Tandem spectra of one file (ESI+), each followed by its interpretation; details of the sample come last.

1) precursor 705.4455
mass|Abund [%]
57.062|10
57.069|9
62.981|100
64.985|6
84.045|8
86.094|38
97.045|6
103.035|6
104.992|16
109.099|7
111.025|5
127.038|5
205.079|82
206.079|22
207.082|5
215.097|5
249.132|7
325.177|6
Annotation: Small ions: 84.045 C4H6NO+, 57.069 C4H9+. Formula: undetermined. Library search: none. Eluted at 2.5 min.

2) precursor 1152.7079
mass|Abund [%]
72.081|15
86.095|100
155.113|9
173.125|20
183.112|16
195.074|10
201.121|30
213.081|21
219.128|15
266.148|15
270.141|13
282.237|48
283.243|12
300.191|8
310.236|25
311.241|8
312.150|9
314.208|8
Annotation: Small ions: 86.095 C5H12N+, 72.081 C4H10N+. Formula: undetermined. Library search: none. Eluted at 2.7 min.

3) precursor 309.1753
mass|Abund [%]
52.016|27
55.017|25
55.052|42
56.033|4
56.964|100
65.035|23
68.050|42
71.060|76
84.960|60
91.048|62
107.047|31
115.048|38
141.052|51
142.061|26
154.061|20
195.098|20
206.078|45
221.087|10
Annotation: Small ions: 115.048 C4H7N2O2+, 71.060 C3H7N2+, 68.050 C4H6N+. Formula: undetermined. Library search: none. Eluted at 1.5 min.

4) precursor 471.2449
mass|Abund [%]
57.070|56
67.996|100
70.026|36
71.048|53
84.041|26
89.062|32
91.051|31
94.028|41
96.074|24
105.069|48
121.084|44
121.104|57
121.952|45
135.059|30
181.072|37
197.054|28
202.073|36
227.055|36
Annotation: Small ions: 57.070 C4H9+. Formula: undetermined. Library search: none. Eluted at 1.9 min.

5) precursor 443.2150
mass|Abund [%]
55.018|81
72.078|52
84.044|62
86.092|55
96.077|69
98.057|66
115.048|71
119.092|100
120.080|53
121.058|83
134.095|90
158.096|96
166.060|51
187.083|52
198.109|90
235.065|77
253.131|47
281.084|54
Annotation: Small ions: 158.096 C11H12N+, 55.018 C3H3O+. Formula: undetermined. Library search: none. Eluted at 1.6 min.

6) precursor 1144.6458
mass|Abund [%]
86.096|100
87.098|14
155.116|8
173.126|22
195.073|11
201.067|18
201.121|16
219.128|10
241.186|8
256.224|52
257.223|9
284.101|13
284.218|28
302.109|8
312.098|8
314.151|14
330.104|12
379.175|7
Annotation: Small ions: 86.096 C5H12N+. Formula: undetermined. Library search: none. Eluted at 2.6 min.

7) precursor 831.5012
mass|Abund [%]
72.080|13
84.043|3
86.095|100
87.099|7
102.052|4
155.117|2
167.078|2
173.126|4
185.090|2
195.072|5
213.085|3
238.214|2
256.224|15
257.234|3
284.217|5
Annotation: Small ions: 86.095 C5H12N+, 72.080 C4H10N+. Formula: undetermined. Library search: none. Eluted at 1.9 min.

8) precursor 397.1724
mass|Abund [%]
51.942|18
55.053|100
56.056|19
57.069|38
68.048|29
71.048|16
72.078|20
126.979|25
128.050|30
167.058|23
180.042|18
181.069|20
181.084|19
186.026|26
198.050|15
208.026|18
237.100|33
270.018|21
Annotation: Small ions: 128.050 C9H6N+, 57.069 C4H9+, 55.053 C4H7+. Formula: undetermined. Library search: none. Eluted at 1.7 min.

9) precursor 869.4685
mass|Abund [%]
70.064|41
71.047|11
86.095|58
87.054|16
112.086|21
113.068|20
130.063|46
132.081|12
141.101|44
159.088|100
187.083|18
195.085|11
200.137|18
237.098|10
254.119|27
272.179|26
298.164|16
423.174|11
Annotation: Small ions: 87.054 C3H7N2O+, 86.095 C5H12N+, 70.064 C4H8N+. Formula: undetermined. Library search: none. Eluted at 1.8 min.

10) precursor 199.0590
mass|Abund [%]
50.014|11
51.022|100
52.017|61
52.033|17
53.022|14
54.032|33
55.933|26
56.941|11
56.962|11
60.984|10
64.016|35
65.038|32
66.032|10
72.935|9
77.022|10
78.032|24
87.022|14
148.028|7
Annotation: Small ions: 77.022 C2H5O3+, 54.032 C3H4N+, 52.017 C3H2N+. Formula: undetermined. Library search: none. Eluted at 0.5 min.

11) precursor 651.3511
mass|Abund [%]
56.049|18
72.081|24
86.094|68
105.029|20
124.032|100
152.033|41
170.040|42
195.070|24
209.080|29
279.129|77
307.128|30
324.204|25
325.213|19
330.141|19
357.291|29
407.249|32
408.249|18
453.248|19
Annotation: Small ions: 72.081 C4H10N+, 56.049 C3H6N+. Formula: undetermined. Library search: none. Eluted at 1.9 min.

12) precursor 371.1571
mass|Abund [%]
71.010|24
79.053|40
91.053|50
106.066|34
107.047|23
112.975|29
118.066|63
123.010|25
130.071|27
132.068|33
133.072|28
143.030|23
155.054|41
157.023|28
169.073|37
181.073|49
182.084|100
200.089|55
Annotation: Small ions: 106.066 C7H8N+. Formula: undetermined. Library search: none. Eluted at 1.4 min.

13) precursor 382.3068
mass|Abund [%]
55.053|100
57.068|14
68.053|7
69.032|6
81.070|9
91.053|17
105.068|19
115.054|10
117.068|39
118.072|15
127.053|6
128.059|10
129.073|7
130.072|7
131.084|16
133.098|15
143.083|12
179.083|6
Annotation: Small ions: 115.054 C9H7+, 57.068 C4H9+, 55.053 C4H7+. Formula: undetermined. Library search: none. Eluted at 2.9 min.

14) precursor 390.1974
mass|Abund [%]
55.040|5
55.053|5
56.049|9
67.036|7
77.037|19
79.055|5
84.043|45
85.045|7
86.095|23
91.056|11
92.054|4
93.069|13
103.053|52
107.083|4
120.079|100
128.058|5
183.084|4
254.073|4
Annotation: Tentative composition C20H28N3O5+. Eluted at 1.4 min.

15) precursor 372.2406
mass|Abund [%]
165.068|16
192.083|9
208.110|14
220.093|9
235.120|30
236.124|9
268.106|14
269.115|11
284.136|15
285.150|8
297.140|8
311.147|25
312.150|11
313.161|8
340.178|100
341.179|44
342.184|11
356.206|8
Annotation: Fragments: 235.120 C16H15N2+, 208.110 C15H14N+, 165.068 C13H9+. Tentative composition C25H30N3+. Some main peaks are unassigned, so the spectrum may be mixed. Eluted at 2.5 min.

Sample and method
Source: Antarctic bacteria
MS platform: Agilent QTOF
Treatment: lipopolysaccharide (LPS)
Medium: IMA
Title: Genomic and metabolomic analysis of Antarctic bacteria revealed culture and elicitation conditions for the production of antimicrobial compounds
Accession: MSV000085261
